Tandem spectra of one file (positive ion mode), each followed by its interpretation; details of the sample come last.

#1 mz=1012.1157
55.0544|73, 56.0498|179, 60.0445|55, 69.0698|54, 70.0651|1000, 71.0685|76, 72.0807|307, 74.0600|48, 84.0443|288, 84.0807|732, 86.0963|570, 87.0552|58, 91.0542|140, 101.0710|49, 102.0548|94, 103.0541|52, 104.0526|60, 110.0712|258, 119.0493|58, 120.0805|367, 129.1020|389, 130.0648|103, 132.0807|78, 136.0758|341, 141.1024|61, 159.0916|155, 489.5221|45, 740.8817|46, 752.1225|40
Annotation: By mass alone: 159.0916 C10H11N2+, 141.1024 C7H13N2O+, 136.0758 C8H10NO+, 132.0807 C9H10N+, 130.0648 C9H8N+, 129.1020 C6H13N2O+, 120.0805 C8H10N+, 110.0712 C5H8N3+, 103.0541 C8H7+, 102.0548 C4H8NO2+, 91.0542 C7H7+, 87.0552 C3H7N2O+, 86.0963 C5H12N+, 84.0807 C5H10N+, 84.0443 C4H6NO+, 72.0807 C4H10N+, 70.0651 C4H8N+, 69.0698 C5H9+, 60.0445 C2H6NO+, 56.0498 C3H6N+, 55.0544 C4H7+. Elutes at 5.0 min.

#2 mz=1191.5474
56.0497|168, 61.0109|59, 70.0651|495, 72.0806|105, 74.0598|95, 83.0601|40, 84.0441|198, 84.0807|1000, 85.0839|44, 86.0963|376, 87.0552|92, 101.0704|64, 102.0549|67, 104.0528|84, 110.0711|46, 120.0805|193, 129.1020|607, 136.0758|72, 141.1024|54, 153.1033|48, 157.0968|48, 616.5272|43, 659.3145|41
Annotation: By mass alone: 141.1024 C7H13N2O+, 136.0758 C8H10NO+, 129.1020 C6H13N2O+, 120.0805 C8H10N+, 102.0549 C4H8NO2+, 101.0704 C4H9N2O+, 87.0552 C3H7N2O+, 86.0963 C5H12N+, 84.0807 C5H10N+, 84.0441 C4H6NO+, 74.0598 C3H8NO+, 72.0806 C4H10N+, 70.0651 C4H8N+, 56.0497 C3H6N+. Elutes at 4.6 min.

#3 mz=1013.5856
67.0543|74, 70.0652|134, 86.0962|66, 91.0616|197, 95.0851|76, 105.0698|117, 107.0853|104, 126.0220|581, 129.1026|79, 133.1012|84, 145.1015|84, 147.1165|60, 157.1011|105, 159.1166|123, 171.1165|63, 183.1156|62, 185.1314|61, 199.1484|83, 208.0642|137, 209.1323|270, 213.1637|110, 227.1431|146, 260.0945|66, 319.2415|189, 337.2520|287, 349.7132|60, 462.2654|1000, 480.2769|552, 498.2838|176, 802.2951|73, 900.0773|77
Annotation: By mass alone: 171.1165 C13H15+, 159.1166 C12H15+, 157.1011 C12H13+, 147.1165 C11H15+, 145.1015 C11H13+, 133.1012 C10H13+, 129.1026 C6H13N2O+, 107.0853 C8H11+, 105.0698 C8H9+, 95.0851 C7H11+, 86.0962 C5H12N+, 70.0652 C4H8N+, 67.0543 C5H7+. Elutes at 5.7 min.

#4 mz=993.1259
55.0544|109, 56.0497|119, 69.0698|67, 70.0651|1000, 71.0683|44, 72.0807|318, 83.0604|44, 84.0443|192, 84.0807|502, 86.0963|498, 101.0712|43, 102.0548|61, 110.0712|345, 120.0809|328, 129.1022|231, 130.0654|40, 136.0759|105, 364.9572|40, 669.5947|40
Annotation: By mass alone: 136.0759 C8H10NO+, 129.1022 C6H13N2O+, 120.0809 C8H10N+, 110.0712 C5H8N3+, 102.0548 C4H8NO2+, 86.0963 C5H12N+, 84.0807 C5H10N+, 84.0443 C4H6NO+, 72.0807 C4H10N+, 70.0651 C4H8N+, 69.0698 C5H9+, 56.0497 C3H6N+, 55.0544 C4H7+. Elutes at 5.2 min.

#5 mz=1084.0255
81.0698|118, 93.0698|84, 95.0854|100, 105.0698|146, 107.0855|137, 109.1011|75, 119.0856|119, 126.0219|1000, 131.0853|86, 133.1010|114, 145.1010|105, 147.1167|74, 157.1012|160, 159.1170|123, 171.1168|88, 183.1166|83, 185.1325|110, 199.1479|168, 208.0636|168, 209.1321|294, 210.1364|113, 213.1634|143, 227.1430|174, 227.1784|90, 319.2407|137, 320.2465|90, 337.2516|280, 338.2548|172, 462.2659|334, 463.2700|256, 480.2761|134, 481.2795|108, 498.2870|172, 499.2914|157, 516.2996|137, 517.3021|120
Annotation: By mass alone: 171.1168 C13H15+, 159.1170 C12H15+, 157.1012 C12H13+, 147.1167 C11H15+, 145.1010 C11H13+, 133.1010 C10H13+, 131.0853 C10H11+, 119.0856 C9H11+, 109.1011 C8H13+, 107.0855 C8H11+, 105.0698 C8H9+, 95.0854 C7H11+, 93.0698 C7H9+, 81.0698 C6H9+. Elutes at 5.5 min.

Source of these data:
Sample origin: Mus musculus
Acquired on: Q Exactive
Preparation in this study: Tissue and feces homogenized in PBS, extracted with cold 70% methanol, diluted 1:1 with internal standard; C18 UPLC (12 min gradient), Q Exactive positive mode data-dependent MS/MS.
Material: gallbladder
Genotype: wild type
Extract: 70% methanol
Project: BAAT knockout mouse metabolome
Tags: Mouse, bile acid, BAAT
